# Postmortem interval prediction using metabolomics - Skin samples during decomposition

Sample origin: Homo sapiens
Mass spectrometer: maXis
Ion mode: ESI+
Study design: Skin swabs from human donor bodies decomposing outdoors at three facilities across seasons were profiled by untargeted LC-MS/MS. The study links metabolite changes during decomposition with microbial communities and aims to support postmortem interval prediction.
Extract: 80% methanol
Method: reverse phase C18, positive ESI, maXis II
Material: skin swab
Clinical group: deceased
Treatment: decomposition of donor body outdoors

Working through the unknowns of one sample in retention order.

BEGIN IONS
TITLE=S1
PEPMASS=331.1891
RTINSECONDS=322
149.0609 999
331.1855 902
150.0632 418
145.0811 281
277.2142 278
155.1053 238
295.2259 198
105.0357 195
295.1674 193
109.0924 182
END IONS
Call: Mass differences fit 2 H2O to 295.1674. Formula: undetermined. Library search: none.

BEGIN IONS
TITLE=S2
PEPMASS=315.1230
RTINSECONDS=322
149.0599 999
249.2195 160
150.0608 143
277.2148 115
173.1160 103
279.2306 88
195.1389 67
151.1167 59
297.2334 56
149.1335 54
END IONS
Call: Likely Diethylene glycol dibenzoate, O=C(OCCOCCOC(=O)c1ccccc1)c1ccccc1 (C18H18O5, [M+H]+). A better scan would help confirm this.
Annotated peaks: 149.0599 C9H9O2+ (piece *CCOC(=O)c1ccccc1)
Candidates for C18H18O5 [M+H]+, with the chance of each: Diethylene glycol dibenzoate, O=C(OCCOCCOC(=O)c1ccccc1)c1ccccc1 (83%); not listed (17%)

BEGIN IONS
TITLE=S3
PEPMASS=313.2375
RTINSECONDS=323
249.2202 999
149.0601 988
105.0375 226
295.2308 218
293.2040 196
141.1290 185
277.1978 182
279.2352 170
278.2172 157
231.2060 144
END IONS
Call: Tentative composition C18H33O4+.
Annotated peaks: 141.1290 C9H17O+; 149.0601 C9H9O2+; 249.2202 C17H29O+ (loss of CH2O2 + H2O)

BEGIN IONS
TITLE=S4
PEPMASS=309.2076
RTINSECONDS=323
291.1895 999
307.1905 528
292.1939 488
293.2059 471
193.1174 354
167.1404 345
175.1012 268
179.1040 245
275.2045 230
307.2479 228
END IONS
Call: Tentative composition C18H29O4+. A better scan would help confirm this. Some main peaks are unassigned, so the spectrum may be mixed.

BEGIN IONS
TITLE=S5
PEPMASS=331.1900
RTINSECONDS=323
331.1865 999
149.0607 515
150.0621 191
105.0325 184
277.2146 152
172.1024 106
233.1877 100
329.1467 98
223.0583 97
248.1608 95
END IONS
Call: Tentative composition C18H28NaO4+. This ion alone may not settle the call.

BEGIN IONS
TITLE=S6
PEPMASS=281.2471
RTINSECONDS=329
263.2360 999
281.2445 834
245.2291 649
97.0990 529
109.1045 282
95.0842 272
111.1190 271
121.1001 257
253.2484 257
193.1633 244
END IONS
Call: Ion formula C18H33O2+; adduct and structure open.

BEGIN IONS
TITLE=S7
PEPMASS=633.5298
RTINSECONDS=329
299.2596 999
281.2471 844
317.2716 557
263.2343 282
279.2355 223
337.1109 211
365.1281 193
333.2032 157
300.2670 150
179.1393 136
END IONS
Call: Ion formula C36H73O8+; adduct and structure open. A better scan would help confirm this.
Annotated peaks: 263.2343 C18H31O+; 281.2471 C18H33O2+; 299.2596 C18H35O3+; 317.2716 C18H37O4+

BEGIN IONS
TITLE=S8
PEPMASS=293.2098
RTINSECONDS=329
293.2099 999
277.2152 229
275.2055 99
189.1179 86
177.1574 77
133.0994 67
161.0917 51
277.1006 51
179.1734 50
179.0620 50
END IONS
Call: Tentative composition C18H29O3+. A better scan would help confirm this.

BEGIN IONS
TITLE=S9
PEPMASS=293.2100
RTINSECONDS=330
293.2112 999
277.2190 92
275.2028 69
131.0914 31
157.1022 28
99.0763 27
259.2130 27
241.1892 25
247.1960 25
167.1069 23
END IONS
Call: Tentative composition C18H29O3+.

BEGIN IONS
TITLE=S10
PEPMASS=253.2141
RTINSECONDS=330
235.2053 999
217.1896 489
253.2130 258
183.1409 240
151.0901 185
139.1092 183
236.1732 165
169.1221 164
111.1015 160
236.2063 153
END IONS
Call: Tentative composition C16H29O2+.

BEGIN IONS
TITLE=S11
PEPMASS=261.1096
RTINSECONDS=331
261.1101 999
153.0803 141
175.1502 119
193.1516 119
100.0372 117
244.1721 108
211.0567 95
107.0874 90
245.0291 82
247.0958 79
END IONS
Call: Ion formula C13H18NaO4+; adduct and structure open. This ion alone may not settle the call.

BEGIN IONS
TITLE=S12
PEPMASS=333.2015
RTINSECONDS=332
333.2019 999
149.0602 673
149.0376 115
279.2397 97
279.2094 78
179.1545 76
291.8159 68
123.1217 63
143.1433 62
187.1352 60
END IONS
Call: Candidate ion formulas, none certain: C15H29N2O6+ 0.32. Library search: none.

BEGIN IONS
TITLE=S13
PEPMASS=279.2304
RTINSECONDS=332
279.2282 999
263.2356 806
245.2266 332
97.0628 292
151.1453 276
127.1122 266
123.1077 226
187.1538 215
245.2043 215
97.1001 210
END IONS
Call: Low-mass fragments fit 97.1001 C7H13+. Formula: undetermined. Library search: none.

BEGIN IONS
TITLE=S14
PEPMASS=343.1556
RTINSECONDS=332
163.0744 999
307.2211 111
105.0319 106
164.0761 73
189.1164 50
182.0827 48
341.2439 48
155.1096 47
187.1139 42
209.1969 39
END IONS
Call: [M+H]+ of C20H22O5; probably Di(propylene glycol) dibenzoate, CC(COCC(C)OC(=O)c1ccccc1)OC(=O)c1ccccc1 or a near isomer.
Annotated peaks: 105.0319 C7H5O+; 163.0744 C10H11O2+; 187.1139 C13H15O+
Candidates for C20H22O5 [M+H]+, with the chance of each: Di(propylene glycol) dibenzoate, CC(COCC(C)OC(=O)c1ccccc1)OC(=O)c1ccccc1 (43%); not listed (57%)

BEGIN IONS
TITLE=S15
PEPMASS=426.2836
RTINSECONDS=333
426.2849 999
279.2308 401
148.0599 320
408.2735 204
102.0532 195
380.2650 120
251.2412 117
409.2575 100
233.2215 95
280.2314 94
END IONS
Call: Tentative composition C23H40NO6+.
Annotated peaks: 102.0532 C4H8NO2+; 148.0599 C5H10NO4+; 279.2308 C18H31O2+; 408.2735 C23H38NO5+ (loss of H2O); 409.2575 C23H37O6+ (loss of NH3); 426.2849 C23H40NO6+ precursor
Candidates for C23H41NO7 [M+H-H2O]+, with the chance of each: 2-(17-carboxyheptadecanoylamino)pentanedioic acid, O=C(O)CCCCCCCCCCCCCCCCC(=O)NC(CCC(=O)O)C(=O)O (10%); not listed (90%)

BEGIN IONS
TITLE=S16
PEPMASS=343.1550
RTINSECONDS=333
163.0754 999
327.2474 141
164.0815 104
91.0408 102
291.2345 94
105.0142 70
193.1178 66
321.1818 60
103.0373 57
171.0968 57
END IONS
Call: [M+H]+ of C20H22O5; best candidate, uncertain: Di(propylene glycol) dibenzoate, CC(COCC(C)OC(=O)c1ccccc1)OC(=O)c1ccccc1.
Annotated peaks: 91.0408 C3H7O3+; 103.0373 C4H7O3+; 163.0754 C10H11O2+
Candidates for C20H22O5 [M+H]+, with the chance of each: Di(propylene glycol) dibenzoate, CC(COCC(C)OC(=O)c1ccccc1)OC(=O)c1ccccc1 (60%); 2-(2-benzoyloxypropoxy)propyl benzoate, CC(COC(=O)c1ccccc1)OCC(C)OC(=O)c1ccccc1 (4%); not listed (36%)

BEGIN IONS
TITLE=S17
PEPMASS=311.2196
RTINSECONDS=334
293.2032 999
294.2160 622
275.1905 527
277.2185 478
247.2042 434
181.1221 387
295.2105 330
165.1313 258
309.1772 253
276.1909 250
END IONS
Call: Ion formula C18H31O4+; adduct and structure open. A better scan would help confirm this. Some main peaks are unassigned, so the spectrum may be mixed.

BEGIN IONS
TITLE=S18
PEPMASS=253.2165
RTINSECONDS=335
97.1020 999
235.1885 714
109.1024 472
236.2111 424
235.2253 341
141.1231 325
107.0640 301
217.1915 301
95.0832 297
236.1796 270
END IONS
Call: Tentative composition C16H29O2+.

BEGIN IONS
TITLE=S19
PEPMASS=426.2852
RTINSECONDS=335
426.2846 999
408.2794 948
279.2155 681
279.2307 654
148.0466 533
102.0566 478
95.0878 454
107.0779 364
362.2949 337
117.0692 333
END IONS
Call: Tentative composition C23H40NO6+. A better scan would help confirm this.

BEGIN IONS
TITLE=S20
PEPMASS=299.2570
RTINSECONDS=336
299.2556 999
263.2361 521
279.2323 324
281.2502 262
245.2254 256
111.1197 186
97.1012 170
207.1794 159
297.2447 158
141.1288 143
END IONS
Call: Ion formula C18H35O3+; adduct and structure open.

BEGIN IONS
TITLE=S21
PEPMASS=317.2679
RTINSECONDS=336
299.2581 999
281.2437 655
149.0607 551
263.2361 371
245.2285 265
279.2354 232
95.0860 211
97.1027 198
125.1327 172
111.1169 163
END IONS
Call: Tentative composition C18H37O4+. A better scan would help confirm this.

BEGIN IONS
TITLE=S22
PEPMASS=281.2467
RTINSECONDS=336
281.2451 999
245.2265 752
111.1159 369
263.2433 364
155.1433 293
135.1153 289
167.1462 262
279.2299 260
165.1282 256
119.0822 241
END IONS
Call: A weak lead: FA 18:1;O, C18H34O3, [M+H-H2O]+.

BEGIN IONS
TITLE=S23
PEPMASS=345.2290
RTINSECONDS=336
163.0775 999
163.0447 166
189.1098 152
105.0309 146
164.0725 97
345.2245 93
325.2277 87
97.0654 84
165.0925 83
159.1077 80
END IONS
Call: Tentative composition C18H33O6+. A better scan would help confirm this. Some main peaks are unassigned, so the spectrum may be mixed.

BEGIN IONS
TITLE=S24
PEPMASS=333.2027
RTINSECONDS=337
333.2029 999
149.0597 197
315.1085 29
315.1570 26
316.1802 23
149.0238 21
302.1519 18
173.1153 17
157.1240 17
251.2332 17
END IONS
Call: Tentative composition C20H29O4+. A better scan would help confirm this.
Annotated peaks: 149.0238 C8H5O3+; 149.0597 C9H9O2+; 157.1240 C9H17O2+; 333.2029 C20H29O4+ precursor

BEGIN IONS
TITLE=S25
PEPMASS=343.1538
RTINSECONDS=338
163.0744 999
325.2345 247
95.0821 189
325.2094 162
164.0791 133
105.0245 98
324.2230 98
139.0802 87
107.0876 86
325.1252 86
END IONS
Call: Tentative composition C20H23O5+.
Annotated peaks: 163.0744 C10H11O2+
Candidates for C20H22O5 [M+H]+, with the chance of each: Di(propylene glycol) dibenzoate, CC(COCC(C)OC(=O)c1ccccc1)OC(=O)c1ccccc1 (14%); not listed (86%)

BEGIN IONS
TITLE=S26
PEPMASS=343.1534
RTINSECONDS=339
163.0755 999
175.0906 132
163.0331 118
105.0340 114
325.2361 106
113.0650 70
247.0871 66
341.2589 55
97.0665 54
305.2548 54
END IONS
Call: Likely Di(propylene glycol) dibenzoate, CC(COCC(C)OC(=O)c1ccccc1)OC(=O)c1ccccc1 (C20H22O5, [M+H]+).
Annotated peaks: 97.0665 C6H9O+; 105.0340 C7H5O+ benzoyl; 163.0755 C10H11O2+ (piece *CC(C)OC(=O)c1ccccc1)
Candidates for C20H22O5 [M+H]+, with the chance of each: Di(propylene glycol) dibenzoate, CC(COCC(C)OC(=O)c1ccccc1)OC(=O)c1ccccc1 (79%); not listed (21%)

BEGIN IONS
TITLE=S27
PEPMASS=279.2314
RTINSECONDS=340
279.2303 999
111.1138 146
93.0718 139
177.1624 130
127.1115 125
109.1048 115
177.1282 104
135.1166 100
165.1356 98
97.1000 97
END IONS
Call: Tentative composition C18H31O2+.

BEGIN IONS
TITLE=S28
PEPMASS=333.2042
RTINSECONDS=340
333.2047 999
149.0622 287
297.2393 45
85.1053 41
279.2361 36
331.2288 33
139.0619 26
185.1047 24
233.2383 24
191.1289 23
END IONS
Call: Tentative composition C20H29O4+. A better scan would help confirm this.

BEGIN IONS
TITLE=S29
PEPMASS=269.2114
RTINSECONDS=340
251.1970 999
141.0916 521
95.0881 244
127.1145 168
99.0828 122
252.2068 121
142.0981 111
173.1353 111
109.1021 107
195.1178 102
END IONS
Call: Ion formula C16H29O3+; adduct and structure open. A better scan would help confirm this.

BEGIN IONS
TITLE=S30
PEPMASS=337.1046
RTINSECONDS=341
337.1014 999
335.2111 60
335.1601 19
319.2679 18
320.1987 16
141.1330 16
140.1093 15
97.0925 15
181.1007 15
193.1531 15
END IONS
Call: Tentative composition C18H18NaO5+. This ion alone may not settle the call.

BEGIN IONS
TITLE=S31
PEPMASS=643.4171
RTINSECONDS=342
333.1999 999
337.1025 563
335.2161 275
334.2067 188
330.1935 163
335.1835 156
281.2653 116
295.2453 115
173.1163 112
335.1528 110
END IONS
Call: Ion formula C36H60NaO8+; adduct and structure open. A better scan would help confirm this.

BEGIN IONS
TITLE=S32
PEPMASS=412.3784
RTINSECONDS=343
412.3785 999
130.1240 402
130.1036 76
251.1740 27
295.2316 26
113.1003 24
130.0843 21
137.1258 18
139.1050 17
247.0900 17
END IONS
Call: Tentative composition C25H50NO3+.
Annotated peaks: 130.1240 C7H16NO+; 412.3785 C25H50NO3+ precursor

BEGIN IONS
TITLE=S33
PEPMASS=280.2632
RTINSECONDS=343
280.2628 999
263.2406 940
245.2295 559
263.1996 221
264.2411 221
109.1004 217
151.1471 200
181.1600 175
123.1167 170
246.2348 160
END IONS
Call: Tentative composition C18H34NO+.

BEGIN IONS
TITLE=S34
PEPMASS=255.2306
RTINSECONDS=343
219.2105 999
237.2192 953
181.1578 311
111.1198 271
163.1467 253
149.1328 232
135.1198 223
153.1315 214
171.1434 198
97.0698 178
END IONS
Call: Mass differences fit H2O to 237.2192, 2 H2O to 219.2105. Candidate ion formulas, none certain: C16H31O2+ 0.80. Assuming C16H31O2+: main product ions: 237.2192 C16H29O+, 219.2105 C16H27+, 181.1578 C12H21O+. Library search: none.
